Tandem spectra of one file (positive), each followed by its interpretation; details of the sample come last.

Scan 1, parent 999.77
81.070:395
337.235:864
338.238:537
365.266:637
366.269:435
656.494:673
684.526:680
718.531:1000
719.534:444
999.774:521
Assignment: By mass alone: 81.070 C6H9+. No confident formula. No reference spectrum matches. RT 10.2 min.

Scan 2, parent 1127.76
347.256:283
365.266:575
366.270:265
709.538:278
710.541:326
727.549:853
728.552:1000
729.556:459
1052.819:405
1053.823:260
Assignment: No confident formula. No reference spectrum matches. RT 10.2 min.

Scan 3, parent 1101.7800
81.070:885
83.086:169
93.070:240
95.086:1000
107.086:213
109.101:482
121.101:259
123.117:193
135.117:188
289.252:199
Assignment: By mass alone: 109.101 C8H13+, 107.086 C8H11+, 95.086 C7H11+, 93.070 C7H9+, 83.086 C6H11+, 81.070 C6H9+. No confident formula. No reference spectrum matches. RT 10.2 min.

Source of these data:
Species: Euphorbiaceae
Instrument: Q-Exactive Plus
Preparation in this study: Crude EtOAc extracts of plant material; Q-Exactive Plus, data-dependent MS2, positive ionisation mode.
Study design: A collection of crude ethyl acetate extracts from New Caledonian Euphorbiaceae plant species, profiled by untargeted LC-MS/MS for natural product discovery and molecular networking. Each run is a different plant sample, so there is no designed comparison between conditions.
Setting: New Caledonia
Method: Q-Exactive Plus, ddMS2, positive mode
Material: plant crude extract
Extract: ethyl acetate
Data set: New Caledonian Euphorbiaceae part1
